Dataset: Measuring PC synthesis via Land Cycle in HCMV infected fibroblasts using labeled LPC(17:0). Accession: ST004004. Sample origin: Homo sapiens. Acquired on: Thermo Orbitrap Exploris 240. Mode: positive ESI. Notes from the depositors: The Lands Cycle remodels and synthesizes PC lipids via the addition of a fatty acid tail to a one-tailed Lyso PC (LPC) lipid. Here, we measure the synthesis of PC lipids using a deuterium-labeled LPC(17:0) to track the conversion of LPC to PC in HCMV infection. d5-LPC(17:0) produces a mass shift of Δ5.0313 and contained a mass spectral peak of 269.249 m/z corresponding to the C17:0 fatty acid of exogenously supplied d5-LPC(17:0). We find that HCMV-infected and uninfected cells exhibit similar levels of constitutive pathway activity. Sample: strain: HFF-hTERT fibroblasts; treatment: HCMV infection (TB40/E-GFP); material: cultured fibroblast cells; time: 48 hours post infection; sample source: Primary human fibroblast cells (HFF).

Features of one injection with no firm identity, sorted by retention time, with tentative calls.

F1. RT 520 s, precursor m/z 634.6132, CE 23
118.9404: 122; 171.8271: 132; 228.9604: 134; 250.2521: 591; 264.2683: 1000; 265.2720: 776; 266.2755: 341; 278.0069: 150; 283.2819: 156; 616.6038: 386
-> Tentatively the lipid Cer 41:2;O2 (C41H79NO3, [M+H]+). This scan alone may not settle the call.
Peak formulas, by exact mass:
m/z 250.2521 C17H32N+
m/z 264.2683 C18H34N+
m/z 616.6038 C41H78NO2+ loss of H2O

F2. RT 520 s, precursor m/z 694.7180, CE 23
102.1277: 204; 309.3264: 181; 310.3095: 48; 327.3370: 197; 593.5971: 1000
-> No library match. Formula candidates: C44H92N3O2+, score 0.59. Assuming C44H92N3O2+: fragments: 593.5971 C38H77N2O2+, 327.3370 C20H43N2O+, 310.3095 C20H40NO+, 309.3264 C20H41N2+, 102.1277 C6H16N+.

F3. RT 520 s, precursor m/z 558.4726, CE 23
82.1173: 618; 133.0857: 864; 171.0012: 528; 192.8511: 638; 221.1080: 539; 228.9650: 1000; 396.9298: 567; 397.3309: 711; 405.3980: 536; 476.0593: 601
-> Ion formula probably C32H64NO6+. This scan alone may not settle the call. Much of the strong signal is not assigned to this ion.

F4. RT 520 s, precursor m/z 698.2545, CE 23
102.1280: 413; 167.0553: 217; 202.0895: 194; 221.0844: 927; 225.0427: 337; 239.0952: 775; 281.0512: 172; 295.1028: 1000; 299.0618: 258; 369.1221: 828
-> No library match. Formula: undetermined.

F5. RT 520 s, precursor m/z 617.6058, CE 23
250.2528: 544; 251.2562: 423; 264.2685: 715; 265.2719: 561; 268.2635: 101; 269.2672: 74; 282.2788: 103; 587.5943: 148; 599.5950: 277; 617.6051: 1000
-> The ion is C41H78NO2+. The selected precursor is its M+1 isotope peak.

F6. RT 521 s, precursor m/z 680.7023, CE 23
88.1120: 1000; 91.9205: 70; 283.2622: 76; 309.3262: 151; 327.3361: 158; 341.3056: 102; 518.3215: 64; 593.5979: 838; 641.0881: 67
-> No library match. Formula candidates: C43H90N3O2+, score 0.69. Assuming C43H90N3O2+: fragment formulas: 593.5979 C38H77N2O2+, 327.3361 C20H43N2O+, 309.3262 C20H41N2+, 283.2622 C18H35O2+, 88.1120 C5H14N+.

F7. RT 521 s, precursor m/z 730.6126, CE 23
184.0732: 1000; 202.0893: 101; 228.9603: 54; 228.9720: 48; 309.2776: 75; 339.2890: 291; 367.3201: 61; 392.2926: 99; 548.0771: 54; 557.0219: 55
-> Ion formula probably C42H85NO6P+. Another ion of the same compound would help confirm this.
Peak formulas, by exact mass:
m/z 184.0732 C5H15NO4P+
m/z 339.2890 C21H39O3+
m/z 367.3201 C23H43O3+
m/z 392.2926 C20H43NO4P+

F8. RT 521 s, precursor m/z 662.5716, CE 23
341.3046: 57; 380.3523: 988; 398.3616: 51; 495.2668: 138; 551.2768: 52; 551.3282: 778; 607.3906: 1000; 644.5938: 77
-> The ion is C41H76NO5+.

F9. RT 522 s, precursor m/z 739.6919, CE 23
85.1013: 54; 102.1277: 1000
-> Ion formula probably C45H91N2O5+. Another ion of the same compound would help confirm this.
Peak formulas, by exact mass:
m/z 85.1013 C6H13+
m/z 102.1277 C6H16N+

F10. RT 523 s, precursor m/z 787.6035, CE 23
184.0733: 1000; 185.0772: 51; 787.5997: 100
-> The ion is C44H85NO8P+. Likely class: Glycerophospholipids. The selected precursor is its M+1 isotope peak. The spectrum may be mixed.

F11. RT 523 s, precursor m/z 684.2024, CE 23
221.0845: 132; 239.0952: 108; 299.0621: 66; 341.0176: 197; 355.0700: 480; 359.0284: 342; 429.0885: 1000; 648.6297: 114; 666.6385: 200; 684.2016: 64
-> Likely siloxane background ion.

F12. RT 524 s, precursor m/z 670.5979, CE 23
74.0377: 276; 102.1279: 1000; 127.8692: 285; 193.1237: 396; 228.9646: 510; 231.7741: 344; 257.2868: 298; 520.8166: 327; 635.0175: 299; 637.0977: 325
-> The ion is C40H80NO6+. This scan alone may not settle the call.

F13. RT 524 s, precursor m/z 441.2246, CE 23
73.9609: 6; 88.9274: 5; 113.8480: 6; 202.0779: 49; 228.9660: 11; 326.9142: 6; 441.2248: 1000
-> Ion formula probably C24H34NaO6+. Another ion of the same compound would help confirm this.
Peak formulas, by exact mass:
m/z 202.0779 C16H10+•
m/z 441.2248 C24H34NaO6+ (precursor)

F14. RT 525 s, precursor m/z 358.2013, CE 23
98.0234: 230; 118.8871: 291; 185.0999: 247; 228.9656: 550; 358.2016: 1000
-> Ion formula probably C21H28NO4+. This scan alone may not settle the call.

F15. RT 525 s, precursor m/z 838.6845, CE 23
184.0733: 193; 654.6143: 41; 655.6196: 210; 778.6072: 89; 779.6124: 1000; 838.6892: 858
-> The ion is C47H95N2NaO6P+. The selected precursor is its M+1 isotope peak.

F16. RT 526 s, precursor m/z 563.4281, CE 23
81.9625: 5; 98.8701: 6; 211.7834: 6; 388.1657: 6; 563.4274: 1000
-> Ion formula probably C32H60NaO6+. This scan alone may not settle the call.

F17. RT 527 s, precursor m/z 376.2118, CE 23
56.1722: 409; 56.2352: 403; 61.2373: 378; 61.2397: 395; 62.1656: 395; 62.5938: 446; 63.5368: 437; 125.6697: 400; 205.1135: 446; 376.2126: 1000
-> Ion formula probably C21H30NO5+. Another ion of the same compound would help confirm this. Much of the strong signal is not assigned to this ion.

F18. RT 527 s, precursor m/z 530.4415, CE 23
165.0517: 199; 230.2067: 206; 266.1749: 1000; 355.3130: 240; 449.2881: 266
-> The ion is C30H60NO6+. This scan alone may not settle the call.
Peak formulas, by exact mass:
m/z 266.1749 C15H24NO3+

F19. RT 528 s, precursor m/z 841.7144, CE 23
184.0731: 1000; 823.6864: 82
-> Tentatively the lipid SM 44:2;O2 (C49H97N2O6P, [M+H]+).
Peak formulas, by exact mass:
m/z 184.0731 C5H15NO4P+

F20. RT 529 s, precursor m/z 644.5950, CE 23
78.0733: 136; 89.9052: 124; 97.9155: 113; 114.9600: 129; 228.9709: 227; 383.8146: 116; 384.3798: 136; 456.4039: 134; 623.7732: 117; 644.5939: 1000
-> The ion is C40H79NNaO3+. Another ion of the same compound would help confirm this. Much of the strong signal is not assigned to this ion.

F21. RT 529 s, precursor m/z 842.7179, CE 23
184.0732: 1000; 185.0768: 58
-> [M+H]+ of SM 44:2;O2, C49H97N2O6P. The selected precursor is its M+1 isotope peak. The spectrum may be mixed.

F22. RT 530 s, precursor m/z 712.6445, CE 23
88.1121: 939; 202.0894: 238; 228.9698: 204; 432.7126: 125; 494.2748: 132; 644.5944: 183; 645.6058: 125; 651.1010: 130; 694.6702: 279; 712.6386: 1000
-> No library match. Formula candidates: C43H86NO6+, score 0.23.

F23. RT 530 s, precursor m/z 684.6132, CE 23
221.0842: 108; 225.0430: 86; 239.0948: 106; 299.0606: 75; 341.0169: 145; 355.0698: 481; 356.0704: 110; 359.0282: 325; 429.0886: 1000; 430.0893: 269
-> Likely siloxane background ion.

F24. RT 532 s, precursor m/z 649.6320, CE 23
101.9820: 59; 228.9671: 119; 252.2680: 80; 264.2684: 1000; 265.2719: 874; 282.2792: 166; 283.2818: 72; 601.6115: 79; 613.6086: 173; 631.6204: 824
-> The ion is C42H82NO3+. The selected precursor is its M+1 isotope peak.

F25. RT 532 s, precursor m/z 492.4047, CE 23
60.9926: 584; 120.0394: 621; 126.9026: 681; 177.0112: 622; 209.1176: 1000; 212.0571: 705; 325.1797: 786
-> Ion formula probably C30H54NO4+. This scan alone may not settle the call. Much of the strong signal is not assigned to this ion.

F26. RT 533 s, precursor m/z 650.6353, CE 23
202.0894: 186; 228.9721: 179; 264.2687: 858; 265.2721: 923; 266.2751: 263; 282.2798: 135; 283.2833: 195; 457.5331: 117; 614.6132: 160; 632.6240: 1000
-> Ion formula probably C42H82NO3+. The selected precursor is its M+2 isotope peak.

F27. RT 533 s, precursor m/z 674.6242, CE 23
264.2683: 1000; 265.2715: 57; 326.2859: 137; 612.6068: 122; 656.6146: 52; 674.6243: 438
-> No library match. Formula candidates: C47H80NO+, score 0.66. The first would be C47H79NO as [M+H]+. Assuming C47H80NO+: assigned ions: 656.6146 C47H78N+, 264.2683 C18H34N+.

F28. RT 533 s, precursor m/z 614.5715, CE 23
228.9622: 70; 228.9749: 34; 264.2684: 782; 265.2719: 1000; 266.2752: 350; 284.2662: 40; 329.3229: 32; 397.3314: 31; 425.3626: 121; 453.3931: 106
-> Ion formula probably C37H76NO5+. Much of the strong signal is not assigned to this ion. The spectrum may be mixed.

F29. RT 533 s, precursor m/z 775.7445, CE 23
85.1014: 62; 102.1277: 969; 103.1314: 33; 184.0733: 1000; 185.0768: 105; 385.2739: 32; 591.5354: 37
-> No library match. Formula: undetermined.

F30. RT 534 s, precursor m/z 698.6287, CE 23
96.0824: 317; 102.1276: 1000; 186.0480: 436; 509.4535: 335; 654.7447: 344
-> Ion formula probably C42H84NO6+. The spectrum may be mixed.

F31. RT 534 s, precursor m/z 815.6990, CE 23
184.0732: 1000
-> Ion C47H96N2O6P+, likely [M+H]+ of C47H95N2O6P; structure open. Likely class: Sphingolipids.
Peak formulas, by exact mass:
m/z 184.0732 C5H15NO4P+

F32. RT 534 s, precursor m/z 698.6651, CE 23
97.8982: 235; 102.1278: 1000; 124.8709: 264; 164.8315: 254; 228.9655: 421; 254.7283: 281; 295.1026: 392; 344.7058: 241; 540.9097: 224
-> Ion formula probably C43H88NO5+.

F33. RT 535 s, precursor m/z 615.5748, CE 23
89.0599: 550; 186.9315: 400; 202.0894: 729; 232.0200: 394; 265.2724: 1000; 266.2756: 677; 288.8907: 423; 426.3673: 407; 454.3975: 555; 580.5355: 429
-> The ion is C37H76NO5+. The selected precursor is its M+1 isotope peak.

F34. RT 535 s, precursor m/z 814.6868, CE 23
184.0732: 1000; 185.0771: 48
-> Probably SM 42:2;O2, C47H93N2O6P, as [M+H]+. The selected precursor is its M+1 isotope peak.
